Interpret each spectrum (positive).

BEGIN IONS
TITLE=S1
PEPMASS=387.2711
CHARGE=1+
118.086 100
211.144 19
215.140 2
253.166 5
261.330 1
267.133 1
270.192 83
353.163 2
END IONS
Tentative composition C17H35N6O4+. Retention 256 s.
Peak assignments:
118.086: C5H12NO2+
211.144: C11H19N2O2+
253.166: C12H21N4O2+
270.192: C12H24N5O2+

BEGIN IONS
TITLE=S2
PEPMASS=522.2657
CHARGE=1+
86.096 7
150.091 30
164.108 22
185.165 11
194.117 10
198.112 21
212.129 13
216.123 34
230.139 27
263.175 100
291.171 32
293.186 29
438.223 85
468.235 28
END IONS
Losses from the precursor: 3 H2O to 468.235. Fragments with one fitting formula: 164.108 C10H14NO+, 150.091 C9H12NO+, 86.096 C5H12N+. Retention 256 s.

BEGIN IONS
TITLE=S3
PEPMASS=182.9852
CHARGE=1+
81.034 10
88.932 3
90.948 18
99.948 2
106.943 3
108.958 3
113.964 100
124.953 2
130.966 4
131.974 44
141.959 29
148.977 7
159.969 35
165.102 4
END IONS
Likely iron adduct ion: FeC5H7N2O2+. Retention 257 s.

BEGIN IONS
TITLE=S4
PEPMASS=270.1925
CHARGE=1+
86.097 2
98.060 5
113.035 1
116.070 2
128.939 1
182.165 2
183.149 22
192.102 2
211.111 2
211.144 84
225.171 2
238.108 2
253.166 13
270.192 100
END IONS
[M+H]+ of C12H23N5O2; a weak lead is cyclo(L-Leu-Arg), CC(C)CC1NC(=O)C(CCCNC(=N)N)NC1=O or something close to it. Retention 261 s.
Ranked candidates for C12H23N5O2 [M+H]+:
cyclo(L-Leu-Arg), CC(C)CC1NC(=O)C(CCCNC(=N)N)NC1=O 0.36
CCC(C)C1NC(=O)C(CCCNC(=N)N)NC1=O (in silico) 0.08
something else 0.56
Peak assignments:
98.060: C5H8NO+
183.149: C10H19N2O+ (C2H5N3O lost)
211.144: C11H19N2O2+ (CH5N3 lost)
253.166: C12H21N4O2+ (NH3 lost)
270.192: precursor

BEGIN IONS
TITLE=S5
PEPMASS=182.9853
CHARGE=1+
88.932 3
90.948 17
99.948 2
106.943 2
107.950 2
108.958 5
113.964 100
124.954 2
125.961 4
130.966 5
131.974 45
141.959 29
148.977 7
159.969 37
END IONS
Likely iron adduct ion: FeC5H7N2O2+. Retention 262 s.

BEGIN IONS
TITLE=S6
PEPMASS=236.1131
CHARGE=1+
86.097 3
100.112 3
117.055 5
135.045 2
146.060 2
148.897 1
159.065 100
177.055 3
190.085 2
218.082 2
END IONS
[M+NH4]+ of C9H14O6; best candidate, uncertain: triacetin, CC(=O)OCC(COC(C)=O)OC(C)=O. Retention 265 s.
Ranked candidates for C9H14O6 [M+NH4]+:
triacetin, CC(=O)OCC(COC(C)=O)OC(C)=O 0.61
something else 0.39
Peak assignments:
117.055: C5H9O3+
159.065: C7H11O4+ (C2H7NO2 lost)

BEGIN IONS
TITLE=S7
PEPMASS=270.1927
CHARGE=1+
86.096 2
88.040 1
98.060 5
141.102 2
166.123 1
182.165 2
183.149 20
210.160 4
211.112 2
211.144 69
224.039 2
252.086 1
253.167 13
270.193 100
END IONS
[M+H]+ of C12H23N5O2; a weak lead is cyclo(L-Leu-Arg), CC(C)CC1NC(=O)C(CCCNC(=N)N)NC1=O or something close to it. Retention 266 s.
Ranked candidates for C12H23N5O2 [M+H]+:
cyclo(L-Leu-Arg), CC(C)CC1NC(=O)C(CCCNC(=N)N)NC1=O 0.36
CCC(C)C1NC(=O)C(CCCNC(=N)N)NC1=O (in silico) 0.08
something else 0.56
Peak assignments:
98.060: C5H8NO+
183.149: C10H19N2O+ (C2H5N3O lost)
210.160: C11H20N3O+ (CH4N2O lost)
211.144: C11H19N2O2+ (CH5N3 lost)
253.167: C12H21N4O2+ (NH3 lost)
270.193: precursor

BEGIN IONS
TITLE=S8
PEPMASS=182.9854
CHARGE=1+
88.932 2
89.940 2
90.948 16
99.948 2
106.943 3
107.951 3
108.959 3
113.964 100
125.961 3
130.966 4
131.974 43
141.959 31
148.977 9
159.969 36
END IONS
Reads as inorganic or metal-containing ion. Retention 267 s.

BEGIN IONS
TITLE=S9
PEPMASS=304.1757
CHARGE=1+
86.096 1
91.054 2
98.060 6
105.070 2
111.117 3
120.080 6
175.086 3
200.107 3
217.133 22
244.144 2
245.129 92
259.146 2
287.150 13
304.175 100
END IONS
Losses from the precursor: NH3 to 287.150. Retention 267 s.

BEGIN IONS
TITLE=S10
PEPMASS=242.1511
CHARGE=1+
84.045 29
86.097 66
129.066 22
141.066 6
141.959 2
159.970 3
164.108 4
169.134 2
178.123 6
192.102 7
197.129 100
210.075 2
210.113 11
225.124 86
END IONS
[M+H]+ of C11H19N3O3; a weak lead is CC(C)CC1NC(=O)C(CCC(N)=O)NC1=O or something close to it. Retention 269 s.
Ranked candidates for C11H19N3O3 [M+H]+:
CC(C)CC1NC(=O)C(CCC(N)=O)NC1=O 0.63
3-(5-butan-2-yl-3,6-dioxopiperazin-2-yl)propanamide, CCC(C)C1NC(=O)C(CCC(N)=O)NC1=O (in silico) 0.03
something else 0.34
Peak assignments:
84.045: C4H6NO+
86.097: C5H12N+
129.066: C5H9N2O2+
141.066: C6H9N2O2+
197.129: C10H17N2O2+ (CH3NO lost)
225.124: C11H17N2O3+ (NH3 lost)

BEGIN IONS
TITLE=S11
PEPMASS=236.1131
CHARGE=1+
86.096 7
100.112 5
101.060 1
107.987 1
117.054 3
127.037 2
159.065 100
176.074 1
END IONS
[M+NH4]+ of C9H14O6; best candidate, uncertain: triacetin, CC(=O)OCC(COC(C)=O)OC(C)=O. Retention 271 s.
Ranked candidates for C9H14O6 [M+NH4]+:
triacetin, CC(=O)OCC(COC(C)=O)OC(C)=O 0.61
something else 0.39
Peak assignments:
159.065: C7H11O4+ (C2H7NO2 lost)

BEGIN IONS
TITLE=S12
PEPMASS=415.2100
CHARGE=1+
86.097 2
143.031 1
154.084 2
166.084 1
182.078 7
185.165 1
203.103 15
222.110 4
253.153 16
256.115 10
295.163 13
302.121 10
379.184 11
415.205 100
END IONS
Fragments with one fitting formula: 86.097 C5H12N+. Retention 272 s.

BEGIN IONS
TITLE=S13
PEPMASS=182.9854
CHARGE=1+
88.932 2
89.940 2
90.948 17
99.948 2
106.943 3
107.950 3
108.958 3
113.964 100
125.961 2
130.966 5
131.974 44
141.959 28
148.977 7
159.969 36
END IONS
Reads as inorganic or metal-containing ion. Retention 273 s.

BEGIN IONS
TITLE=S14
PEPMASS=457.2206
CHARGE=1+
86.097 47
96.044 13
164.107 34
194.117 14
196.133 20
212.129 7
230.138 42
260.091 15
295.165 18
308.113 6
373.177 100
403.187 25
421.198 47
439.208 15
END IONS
Ion C21H33N2O9+, likely [M+H]+ of C21H32N2O9; structure open. Class: Carboxylic acids and derivatives. Retention 274 s.
Ranked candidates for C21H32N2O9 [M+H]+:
CCC(C)C(NC1(CO)OCC(O)C(O)C1O)C(=O)NC(Cc1ccc(O)cc1)C(=O)O 0.09
CC(C)CC(NCC(=O)C(O)C(O)C(O)CO)C(=O)NC(Cc1ccc(O)cc1)C(=O)O (in silico) 0.06
CCC(C)C(NCC(=O)C(O)C(O)C(O)CO)C(=O)NC(Cc1ccc(O)cc1)C(=O)O (in silico) 0.04
CCC(C)C(NCC1(O)OCC(O)C(O)C1O)C(=O)NC(Cc1ccc(O)cc1)C(=O)O (in silico) 0.04
something else 0.77
Peak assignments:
86.097: C5H12N+
96.044: C5H6NO+
164.107: C10H14NO+
194.117: C11H16NO2+
196.133: C11H18NO2+
212.129: C11H18NO3+
230.138: C11H20NO4+
295.165: C15H23N2O4+
308.113: C15H18NO6+
373.177: C20H25N2O5+ (CH8O4 lost)
403.187: C21H27N2O6+ (3 H2O lost)
421.198: C21H29N2O7+ (2 H2O lost)
439.208: C21H31N2O8+ (H2O lost)

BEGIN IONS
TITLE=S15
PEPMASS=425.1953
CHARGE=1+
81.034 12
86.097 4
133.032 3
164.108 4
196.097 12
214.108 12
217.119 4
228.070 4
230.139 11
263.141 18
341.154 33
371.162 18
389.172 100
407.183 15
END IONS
Tentative composition C17H33N2O8S+. Retention 274 s.

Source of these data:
MS platform: Q-Exactive
Preparation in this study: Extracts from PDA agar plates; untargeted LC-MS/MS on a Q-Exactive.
Medium: PDA agar
Run type: medium control
Study: Fusarium - Serratia Interaction
Tags: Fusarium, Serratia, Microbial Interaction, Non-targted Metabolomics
